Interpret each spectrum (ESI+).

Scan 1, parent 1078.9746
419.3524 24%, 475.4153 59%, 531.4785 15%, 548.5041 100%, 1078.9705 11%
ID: Best ion formula, uncertain: C70H128NO6+. Another ion of the same compound would help confirm this. Some main peaks are unassigned, so the spectrum may be mixed. Elutes at 8.2 min.

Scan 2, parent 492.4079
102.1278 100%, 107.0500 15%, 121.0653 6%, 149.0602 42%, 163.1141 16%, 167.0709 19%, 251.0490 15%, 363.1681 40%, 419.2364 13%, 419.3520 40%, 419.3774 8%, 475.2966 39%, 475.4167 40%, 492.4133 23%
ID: Low-mass fragments fit 121.0653 C8H9O+, 107.0500 C7H7O+, 102.1278 C6H16N+. Elutes at 8.2 min.

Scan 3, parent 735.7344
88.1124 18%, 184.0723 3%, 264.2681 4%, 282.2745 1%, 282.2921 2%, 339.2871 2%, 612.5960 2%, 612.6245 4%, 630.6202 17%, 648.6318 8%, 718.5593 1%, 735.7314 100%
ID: Formula candidates: C47H95N2O3+ (44% of fragment height). Low-mass fragments fit 88.1124 C5H14N+. Elutes at 8.6 min.

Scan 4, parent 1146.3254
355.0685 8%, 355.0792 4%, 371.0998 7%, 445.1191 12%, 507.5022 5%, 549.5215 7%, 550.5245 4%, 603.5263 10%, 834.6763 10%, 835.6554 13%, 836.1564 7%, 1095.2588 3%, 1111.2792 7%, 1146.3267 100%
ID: Reads as siloxane background ion. A better scan would help confirm this. Elutes at 8.1 min.

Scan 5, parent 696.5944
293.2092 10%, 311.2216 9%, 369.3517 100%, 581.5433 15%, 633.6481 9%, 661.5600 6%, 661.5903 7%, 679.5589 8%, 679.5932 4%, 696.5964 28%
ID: Best ion formula, uncertain: C45H78NO4+. Another ion of the same compound would help confirm this. Elutes at 8.9 min.
Peaks:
- 696.5964 precursor
- 661.5600 C45H73O3+
- 369.3517 C27H45+
- 311.2216 C18H31O4+

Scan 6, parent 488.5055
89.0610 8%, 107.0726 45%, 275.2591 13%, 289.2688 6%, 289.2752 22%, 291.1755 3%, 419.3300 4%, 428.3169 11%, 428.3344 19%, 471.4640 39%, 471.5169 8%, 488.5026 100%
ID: The ion is C30H66NO3+. A better scan would help confirm this. Elutes at 8.1 min.

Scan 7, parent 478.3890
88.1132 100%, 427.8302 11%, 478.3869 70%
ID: Best ion formula, uncertain: C29H52NO4+. A better scan would help confirm this. Elutes at 8.2 min.
Peaks:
- 478.3869 precursor
- 88.1132 C5H14N+

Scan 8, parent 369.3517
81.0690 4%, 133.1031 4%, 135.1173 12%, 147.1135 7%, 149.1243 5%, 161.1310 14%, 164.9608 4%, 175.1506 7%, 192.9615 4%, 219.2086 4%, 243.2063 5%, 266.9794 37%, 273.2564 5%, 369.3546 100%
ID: The ion is C27H45+. A better scan would help confirm this. Elutes at 8.9 min.

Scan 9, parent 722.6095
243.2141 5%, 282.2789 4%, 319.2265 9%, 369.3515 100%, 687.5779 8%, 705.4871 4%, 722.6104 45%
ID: Best ion formula, uncertain: C47H80NO4+. Another ion of the same compound would help confirm this. Elutes at 8.6 min.
Peaks:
- 722.6104 precursor
- 369.3515 C27H45+
- 319.2265 C20H31O3+
- 282.2789 C18H36NO+

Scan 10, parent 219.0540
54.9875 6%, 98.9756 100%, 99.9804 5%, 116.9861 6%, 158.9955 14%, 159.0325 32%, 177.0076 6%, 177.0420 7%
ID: Reads as metal adduct ion. Elutes at 8.9 min.

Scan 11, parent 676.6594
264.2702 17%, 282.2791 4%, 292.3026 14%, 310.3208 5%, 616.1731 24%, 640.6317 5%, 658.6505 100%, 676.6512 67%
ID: Formula candidates: C44H86NO3+ (40% of fragment height). Top candidate: [M+H]+ of C44H85NO3. Assuming C44H86NO3+: main product ions: 658.6505 C44H84NO2+, 282.2791 C18H36NO+, 264.2702 C18H34N+. Losses from the precursor: H2O to 658.6505. Elutes at 9.0 min.

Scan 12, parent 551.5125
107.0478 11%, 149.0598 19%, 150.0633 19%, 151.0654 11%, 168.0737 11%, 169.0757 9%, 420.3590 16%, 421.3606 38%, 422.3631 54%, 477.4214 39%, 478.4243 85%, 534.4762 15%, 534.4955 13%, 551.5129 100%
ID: Formula candidates: C34H67N2O3+ (66% of fragment height). Elutes at 8.2 min.

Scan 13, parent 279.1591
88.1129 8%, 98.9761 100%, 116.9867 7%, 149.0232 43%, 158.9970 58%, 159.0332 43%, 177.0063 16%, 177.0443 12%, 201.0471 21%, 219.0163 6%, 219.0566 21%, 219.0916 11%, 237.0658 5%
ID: Likely calcium adduct ion: CaC10H27N2O4+. Elutes at 8.9 min.

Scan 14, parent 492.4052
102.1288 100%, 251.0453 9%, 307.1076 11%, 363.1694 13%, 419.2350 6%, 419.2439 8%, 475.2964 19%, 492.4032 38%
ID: Best ion formula, uncertain: C30H54NO4+. A better scan would help confirm this. Elutes at 8.5 min.

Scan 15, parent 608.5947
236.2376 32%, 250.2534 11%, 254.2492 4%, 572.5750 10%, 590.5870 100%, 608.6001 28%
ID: Tentatively the lipid Cer 39:1;O2 (C39H77NO3, [M+H]+). Elutes at 8.3 min.
Peaks:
- 608.6001 precursor
- 590.5870 C39H76NO2+
- 572.5750 C39H74NO+
- 254.2492 C16H32NO+
- 250.2534 C17H32N+
- 236.2376 C16H30N+

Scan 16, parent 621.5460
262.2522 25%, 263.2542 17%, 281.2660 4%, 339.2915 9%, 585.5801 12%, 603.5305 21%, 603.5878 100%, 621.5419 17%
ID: Best ion formula, uncertain: C39H73O5+. Some main peaks are unassigned, so the spectrum may be mixed. Elutes at 8.2 min.

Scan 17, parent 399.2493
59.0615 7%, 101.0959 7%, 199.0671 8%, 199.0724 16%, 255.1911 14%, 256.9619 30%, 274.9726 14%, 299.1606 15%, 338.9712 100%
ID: Best ion formula, uncertain: C18H40O7P+. Elutes at 8.8 min.

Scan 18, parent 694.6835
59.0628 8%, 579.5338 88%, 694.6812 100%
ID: Reads as inorganic or metal-containing ion. Elutes at 8.7 min.

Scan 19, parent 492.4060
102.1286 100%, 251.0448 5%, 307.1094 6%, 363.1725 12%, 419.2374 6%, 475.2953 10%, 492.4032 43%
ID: Best ion formula, uncertain: C30H54NO4+. A better scan would help confirm this. Elutes at 8.9 min.
Peaks:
- 492.4032 precursor
- 102.1286 C6H16N+

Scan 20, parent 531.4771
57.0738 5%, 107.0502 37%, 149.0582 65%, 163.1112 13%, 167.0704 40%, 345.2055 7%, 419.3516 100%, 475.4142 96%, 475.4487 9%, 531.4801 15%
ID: [M+H]+ of C35H62O3; probably Irganox 1076, CCCCCCCCCCCCCCCCCCOC(=O)CCc1cc(C(C)(C)C)c(O)c(C(C)(C)C)c1 or a near isomer. Likely class: Fatty Acyls. Elutes at 8.2 min.
Peaks:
- 531.4801 precursor
- 475.4487 C32H59O2+
- 475.4142 C31H55O3+
- 419.3516 C27H47O3+
- 167.0704 C9H11O3+
- 163.1112 C11H15O+
- 107.0502 C7H7O+
Candidates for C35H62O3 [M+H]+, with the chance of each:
- 77% Irganox 1076, CCCCCCCCCCCCCCCCCCOC(=O)CCc1cc(C(C)(C)C)c(O)c(C(C)(C)C)c1
- 23% none of these

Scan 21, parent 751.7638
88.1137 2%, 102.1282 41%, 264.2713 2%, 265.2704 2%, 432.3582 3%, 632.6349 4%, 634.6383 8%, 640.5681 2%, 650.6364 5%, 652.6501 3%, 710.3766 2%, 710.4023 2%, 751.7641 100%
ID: Formula candidates: C48H99N2O3+ (48% of fragment height). Low-mass fragments fit 102.1282 C6H16N+. Elutes at 8.9 min.

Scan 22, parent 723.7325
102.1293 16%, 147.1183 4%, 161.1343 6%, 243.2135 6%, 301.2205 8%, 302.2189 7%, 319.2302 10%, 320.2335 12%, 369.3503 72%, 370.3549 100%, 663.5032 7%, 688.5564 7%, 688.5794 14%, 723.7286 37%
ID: Formula candidates: C46H95N2O3+ (46% of fragment height). Top candidate: [M+H]+ of C46H94N2O3. Elutes at 8.5 min.

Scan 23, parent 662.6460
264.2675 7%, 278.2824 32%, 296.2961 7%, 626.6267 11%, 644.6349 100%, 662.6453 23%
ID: Tentatively the lipid Cer 43:2;O2 (C43H83NO3, [M+H]+). Elutes at 8.7 min.
Peaks:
- 662.6453 precursor
- 644.6349 C43H82NO2+
- 626.6267 C43H80NO+
- 296.2961 C19H38NO+
- 264.2675 C18H34N+

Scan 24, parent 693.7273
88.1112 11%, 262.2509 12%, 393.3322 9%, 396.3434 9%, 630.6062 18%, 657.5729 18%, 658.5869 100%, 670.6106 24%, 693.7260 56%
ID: Reads as inorganic or metal-containing ion. A better scan would help confirm this. Elutes at 8.7 min.

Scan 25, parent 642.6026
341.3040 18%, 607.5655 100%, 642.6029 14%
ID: Best ion formula, uncertain: C39H80NO5+. Elutes at 8.9 min.
Peaks:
- 642.6029 precursor
- 607.5655 C39H75O4+
- 341.3040 C21H41O3+

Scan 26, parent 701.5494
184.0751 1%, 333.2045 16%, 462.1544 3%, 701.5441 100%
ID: Best ion formula, uncertain: C45H74NaO4+. Likely class: Steroids and steroid derivatives. Another ion of the same compound would help confirm this. Elutes at 8.9 min.

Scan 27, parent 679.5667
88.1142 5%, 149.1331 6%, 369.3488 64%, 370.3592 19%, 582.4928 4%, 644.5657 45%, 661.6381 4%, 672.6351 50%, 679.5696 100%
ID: Best ion formula, uncertain: C45H75O4+. A better scan would help confirm this. Elutes at 8.9 min.

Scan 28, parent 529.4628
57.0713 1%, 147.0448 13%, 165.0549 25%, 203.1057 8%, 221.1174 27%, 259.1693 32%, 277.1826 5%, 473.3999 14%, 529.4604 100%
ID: Tentatively CCCCCCCCCCCCCCCCCCOC(=O)C=Cc1cc(C(C)(C)C)c(O)c(C(C)(C)C)c1 or a related isomer (C35H60O3, [M+H]+). Elutes at 8.4 min.
Peaks:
- 529.4604 precursor
- 473.3999 C31H53O3+
- 259.1693 C17H23O2+
- 221.1174 C13H17O3+
- 203.1057 C13H15O2+
- 165.0549 C9H9O3+
- 147.0448 C9H7O2+
Candidates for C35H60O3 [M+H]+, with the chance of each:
- 69% CCCCCCCCCCCCCCCCCCOC(=O)C=Cc1cc(C(C)(C)C)c(O)c(C(C)(C)C)c1
- 31% none of these

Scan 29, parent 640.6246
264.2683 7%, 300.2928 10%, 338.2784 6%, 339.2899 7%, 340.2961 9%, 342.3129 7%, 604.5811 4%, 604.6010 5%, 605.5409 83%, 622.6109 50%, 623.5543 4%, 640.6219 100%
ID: The ion is C40H82NO4+. Elutes at 8.2 min.

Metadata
Run details: method: reversed phase LC-QTOF; run type: pooled QC
Dataset: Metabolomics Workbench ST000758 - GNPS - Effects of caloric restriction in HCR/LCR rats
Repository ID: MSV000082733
